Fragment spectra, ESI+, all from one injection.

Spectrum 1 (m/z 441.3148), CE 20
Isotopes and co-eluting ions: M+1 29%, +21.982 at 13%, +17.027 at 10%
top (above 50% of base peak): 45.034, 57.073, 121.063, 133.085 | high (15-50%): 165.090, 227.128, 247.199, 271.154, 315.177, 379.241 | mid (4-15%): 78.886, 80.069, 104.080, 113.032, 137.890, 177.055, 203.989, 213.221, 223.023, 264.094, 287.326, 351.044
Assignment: Low-mass fragments fit 113.032 C4H5N2O2+, 104.080 C3H10N3O+, 45.034 C2H5O+. No formula scored well. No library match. Retention 26.1 min.

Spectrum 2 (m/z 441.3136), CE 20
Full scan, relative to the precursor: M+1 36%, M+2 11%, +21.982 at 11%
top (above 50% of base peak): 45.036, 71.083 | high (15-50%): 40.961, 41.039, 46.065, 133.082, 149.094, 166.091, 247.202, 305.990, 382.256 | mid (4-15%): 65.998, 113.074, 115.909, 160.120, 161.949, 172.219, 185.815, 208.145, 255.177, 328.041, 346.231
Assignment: Low-mass fragments fit 71.083 C5H11+, 46.065 C2H8N+, 41.039 C3H5+. No formula scored well. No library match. Retention 26.1 min.

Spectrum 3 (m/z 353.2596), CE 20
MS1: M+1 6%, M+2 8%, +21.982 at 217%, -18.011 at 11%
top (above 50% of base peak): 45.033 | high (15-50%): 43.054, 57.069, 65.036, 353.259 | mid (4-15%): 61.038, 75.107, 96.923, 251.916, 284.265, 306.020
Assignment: Low-mass fragments fit 57.069 C4H9+, 45.033 C2H5O+, 43.054 C3H7+. No formula scored well. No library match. Retention 26.1 min.

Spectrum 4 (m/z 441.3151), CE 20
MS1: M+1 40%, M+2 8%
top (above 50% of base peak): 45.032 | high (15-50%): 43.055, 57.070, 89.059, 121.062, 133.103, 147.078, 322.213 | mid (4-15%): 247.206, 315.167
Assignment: Low-mass fragments fit 89.059 C4H9O2+, 45.032 C2H5O+, 43.055 C3H7+. Often a marker: 89.059 (polyethylene glycol unit); isomers are possible. Candidate ion formulas, none certain: C25H45O6+ (score 0.18, explains 64%). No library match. Retention 26.1 min.

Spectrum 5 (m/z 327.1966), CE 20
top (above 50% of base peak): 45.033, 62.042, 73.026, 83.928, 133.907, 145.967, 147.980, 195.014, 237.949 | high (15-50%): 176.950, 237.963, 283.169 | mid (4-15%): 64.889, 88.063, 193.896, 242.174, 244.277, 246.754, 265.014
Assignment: Tentative composition C14H31O8+. This scan alone may not settle the call. Some main peaks are unassigned, so the spectrum may be mixed. Retention 26.1 min.

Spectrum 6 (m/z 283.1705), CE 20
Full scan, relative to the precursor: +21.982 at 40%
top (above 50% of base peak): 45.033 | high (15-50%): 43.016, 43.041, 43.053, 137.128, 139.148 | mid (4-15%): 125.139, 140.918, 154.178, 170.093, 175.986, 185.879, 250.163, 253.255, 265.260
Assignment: Low-mass fragments fit 45.033 C2H5O+, 43.053 C3H7+, 43.016 C2H3O+. No formula scored well. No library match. Retention 26.1 min.

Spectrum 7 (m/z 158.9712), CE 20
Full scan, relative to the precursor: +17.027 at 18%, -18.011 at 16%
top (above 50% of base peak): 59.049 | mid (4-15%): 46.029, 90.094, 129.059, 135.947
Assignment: Reads as inorganic or metal-containing ion. This scan alone may not settle the call. (p = 0.78). Retention 26.1 min.

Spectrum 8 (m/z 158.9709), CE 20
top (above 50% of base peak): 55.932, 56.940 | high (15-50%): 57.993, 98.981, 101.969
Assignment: Reads as inorganic or metal-containing ion. (p = 0.65). Retention 26.1 min.

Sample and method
Species: Homo sapiens
MS platform: Bruker TIMS tof MS
Preparation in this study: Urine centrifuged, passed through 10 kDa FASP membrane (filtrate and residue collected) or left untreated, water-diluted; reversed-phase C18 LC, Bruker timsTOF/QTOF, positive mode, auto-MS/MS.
Material: urine
Extract: untreated raw urine
This injection: sample source: Urine; factor: Metabolite peak Area; chromatography: Reversed phase; Bruker Intensity Solo 1.8 C18-2 (2.1 × 100 mm 1.8 μm 90 Å)
Dataset: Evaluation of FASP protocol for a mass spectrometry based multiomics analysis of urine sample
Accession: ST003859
